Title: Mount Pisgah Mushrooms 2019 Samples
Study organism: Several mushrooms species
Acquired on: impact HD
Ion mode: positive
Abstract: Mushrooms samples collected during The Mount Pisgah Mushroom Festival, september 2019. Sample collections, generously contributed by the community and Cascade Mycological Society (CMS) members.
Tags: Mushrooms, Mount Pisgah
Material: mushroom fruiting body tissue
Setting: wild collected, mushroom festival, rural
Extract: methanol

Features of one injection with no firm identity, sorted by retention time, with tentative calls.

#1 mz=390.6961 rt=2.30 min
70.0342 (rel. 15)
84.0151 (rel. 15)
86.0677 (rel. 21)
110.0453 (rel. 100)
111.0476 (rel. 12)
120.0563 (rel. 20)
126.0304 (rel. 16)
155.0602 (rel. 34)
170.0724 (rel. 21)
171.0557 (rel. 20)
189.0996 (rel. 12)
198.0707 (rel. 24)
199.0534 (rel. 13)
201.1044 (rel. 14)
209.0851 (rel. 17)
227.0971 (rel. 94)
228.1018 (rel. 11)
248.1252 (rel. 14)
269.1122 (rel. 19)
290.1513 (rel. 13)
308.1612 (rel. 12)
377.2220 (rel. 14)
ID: No formula scored well. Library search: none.

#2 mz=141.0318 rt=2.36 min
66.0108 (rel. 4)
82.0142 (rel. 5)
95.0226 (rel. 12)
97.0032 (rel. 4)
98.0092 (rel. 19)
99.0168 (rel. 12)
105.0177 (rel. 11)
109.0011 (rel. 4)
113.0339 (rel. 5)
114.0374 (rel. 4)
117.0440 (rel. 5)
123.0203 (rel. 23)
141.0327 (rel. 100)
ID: Neutral losses: H2O to 123.0203. No formula scored well. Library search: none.

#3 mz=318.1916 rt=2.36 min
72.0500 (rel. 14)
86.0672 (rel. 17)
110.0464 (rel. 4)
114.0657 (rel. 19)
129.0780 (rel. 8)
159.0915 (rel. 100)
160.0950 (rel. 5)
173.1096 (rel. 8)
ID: By mass alone: 159.0915 C10H11N2+, 114.0657 C4H8N3O+. Commonly read as 159.0915 (tryptophan immonium), though other structures fit. No formula scored well. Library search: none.

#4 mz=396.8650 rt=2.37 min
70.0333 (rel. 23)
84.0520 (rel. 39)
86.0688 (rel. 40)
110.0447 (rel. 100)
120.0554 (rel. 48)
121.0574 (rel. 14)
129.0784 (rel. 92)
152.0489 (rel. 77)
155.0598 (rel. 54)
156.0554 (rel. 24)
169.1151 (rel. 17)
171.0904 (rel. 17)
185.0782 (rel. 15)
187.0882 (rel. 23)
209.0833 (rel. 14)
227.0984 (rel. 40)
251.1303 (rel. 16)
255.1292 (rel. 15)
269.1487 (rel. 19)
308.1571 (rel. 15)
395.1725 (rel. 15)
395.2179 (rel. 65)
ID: By mass alone: 156.0554 C9H6N3+, 120.0554 C6H6N3+. No formula scored well. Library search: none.

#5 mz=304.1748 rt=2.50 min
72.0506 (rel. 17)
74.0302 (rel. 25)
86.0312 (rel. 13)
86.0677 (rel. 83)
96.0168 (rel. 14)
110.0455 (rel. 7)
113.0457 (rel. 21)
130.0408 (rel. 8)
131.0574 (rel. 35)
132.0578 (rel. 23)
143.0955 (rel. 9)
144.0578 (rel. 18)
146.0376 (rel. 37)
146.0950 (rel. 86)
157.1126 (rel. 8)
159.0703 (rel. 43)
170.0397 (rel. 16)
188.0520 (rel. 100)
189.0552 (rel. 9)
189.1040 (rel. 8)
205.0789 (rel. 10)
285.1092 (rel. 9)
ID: No formula scored well. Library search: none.

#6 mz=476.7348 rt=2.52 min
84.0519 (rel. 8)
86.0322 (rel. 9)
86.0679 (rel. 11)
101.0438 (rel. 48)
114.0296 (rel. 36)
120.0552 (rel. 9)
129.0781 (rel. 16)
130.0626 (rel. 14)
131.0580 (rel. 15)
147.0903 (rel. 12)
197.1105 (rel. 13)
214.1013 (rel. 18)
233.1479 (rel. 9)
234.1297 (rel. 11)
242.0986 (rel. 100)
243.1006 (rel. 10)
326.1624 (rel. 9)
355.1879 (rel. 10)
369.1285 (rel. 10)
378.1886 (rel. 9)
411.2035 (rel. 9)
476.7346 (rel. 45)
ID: By mass alone: 120.0552 C6H6N3+. No formula scored well. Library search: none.

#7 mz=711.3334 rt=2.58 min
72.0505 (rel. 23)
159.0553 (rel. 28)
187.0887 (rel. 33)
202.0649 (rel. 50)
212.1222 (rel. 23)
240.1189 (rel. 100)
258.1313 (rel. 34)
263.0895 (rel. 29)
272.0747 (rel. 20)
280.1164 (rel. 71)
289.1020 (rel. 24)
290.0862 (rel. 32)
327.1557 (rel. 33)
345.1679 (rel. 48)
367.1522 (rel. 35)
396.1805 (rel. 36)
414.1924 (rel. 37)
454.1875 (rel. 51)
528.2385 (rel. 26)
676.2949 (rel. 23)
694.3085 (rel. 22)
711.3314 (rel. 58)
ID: Neutral losses: H2O + NH3 to 676.2949. No formula scored well. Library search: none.

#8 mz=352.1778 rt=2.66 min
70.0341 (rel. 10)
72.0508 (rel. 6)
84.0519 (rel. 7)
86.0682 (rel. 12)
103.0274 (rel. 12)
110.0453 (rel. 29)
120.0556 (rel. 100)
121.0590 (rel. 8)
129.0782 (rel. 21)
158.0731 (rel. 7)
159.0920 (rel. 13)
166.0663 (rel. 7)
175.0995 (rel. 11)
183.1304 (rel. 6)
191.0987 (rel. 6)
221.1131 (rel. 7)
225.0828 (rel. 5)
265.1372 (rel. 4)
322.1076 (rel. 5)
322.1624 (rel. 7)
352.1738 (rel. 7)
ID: By mass alone: 159.0920 C10H11N2+, 120.0556 C6H6N3+. No formula scored well. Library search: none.

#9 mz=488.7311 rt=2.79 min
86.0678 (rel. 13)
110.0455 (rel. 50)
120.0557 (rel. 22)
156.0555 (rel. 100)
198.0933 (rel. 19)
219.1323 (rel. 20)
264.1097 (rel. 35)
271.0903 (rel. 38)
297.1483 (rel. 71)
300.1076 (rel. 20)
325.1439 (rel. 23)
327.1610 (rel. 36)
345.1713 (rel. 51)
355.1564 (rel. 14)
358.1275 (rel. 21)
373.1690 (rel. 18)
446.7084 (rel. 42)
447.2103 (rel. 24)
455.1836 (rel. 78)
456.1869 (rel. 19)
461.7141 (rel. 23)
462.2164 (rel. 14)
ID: By mass alone: 156.0555 C9H6N3+. No formula scored well. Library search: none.

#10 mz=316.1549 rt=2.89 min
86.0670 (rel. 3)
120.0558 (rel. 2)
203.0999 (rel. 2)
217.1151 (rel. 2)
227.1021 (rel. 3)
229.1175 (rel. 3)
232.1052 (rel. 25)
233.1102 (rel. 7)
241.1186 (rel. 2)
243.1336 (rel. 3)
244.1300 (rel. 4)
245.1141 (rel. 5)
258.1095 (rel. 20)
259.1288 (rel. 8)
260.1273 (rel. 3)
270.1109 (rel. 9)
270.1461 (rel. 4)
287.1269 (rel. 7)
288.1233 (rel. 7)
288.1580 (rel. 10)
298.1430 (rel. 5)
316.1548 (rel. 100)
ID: C18H22NO4+; most likely C18H21NO4 as [M+H]+. No structure assigned.

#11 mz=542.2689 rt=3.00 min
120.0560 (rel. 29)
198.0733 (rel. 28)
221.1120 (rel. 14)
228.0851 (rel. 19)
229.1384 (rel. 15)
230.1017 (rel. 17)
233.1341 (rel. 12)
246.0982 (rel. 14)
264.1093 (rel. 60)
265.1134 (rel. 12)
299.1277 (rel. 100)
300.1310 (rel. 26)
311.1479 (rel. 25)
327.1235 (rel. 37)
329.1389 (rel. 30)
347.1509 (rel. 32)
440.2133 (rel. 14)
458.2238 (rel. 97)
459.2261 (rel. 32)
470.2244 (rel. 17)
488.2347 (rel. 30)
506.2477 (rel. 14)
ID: Neutral losses: 2 H2O to 506.2477, 3 H2O to 488.2347. No formula scored well. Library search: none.

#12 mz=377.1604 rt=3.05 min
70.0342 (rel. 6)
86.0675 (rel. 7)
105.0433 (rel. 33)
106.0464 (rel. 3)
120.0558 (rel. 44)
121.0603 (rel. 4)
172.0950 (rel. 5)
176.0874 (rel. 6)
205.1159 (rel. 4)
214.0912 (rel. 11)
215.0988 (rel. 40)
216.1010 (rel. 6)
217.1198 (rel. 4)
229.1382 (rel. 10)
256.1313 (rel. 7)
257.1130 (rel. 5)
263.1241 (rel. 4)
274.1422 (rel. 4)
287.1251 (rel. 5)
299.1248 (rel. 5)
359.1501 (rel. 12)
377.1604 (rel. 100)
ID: Neutral losses: H2O to 359.1501. No formula scored well. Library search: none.

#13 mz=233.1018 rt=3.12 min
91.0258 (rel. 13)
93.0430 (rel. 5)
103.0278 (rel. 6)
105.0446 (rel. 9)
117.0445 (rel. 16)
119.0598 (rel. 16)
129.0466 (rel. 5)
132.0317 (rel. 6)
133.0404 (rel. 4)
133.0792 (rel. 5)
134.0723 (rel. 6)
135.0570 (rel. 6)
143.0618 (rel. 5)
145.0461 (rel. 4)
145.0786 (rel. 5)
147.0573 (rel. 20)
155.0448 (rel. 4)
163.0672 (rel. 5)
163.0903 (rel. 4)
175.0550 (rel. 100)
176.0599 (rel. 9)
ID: By mass alone: 119.0598 C7H7N2+, 117.0445 C7H5N2+, 105.0446 C6H5N2+. No formula scored well. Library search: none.

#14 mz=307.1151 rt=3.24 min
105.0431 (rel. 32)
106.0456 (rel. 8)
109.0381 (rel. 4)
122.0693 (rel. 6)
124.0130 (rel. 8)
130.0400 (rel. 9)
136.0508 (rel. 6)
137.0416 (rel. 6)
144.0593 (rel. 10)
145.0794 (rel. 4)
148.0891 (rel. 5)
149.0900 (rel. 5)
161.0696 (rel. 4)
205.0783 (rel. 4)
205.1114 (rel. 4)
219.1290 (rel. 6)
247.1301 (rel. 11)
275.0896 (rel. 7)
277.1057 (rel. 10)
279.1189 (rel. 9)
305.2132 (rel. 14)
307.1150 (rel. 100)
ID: Neutral losses: CO to 279.1189. By mass alone: 130.0400 C7H4N3+. No formula scored well. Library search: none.

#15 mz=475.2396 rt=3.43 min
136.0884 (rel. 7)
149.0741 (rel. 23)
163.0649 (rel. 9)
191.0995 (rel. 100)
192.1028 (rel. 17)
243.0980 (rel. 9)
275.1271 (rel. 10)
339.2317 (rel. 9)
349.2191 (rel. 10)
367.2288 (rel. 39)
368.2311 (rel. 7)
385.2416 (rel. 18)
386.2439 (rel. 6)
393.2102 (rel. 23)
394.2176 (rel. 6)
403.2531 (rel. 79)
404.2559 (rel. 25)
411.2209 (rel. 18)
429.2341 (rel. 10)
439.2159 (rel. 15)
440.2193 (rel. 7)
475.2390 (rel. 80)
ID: Neutral losses: 2 H2O to 439.2159, CH2O2 to 429.2341, CH2O2 + H2O to 411.2209. No formula scored well. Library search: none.
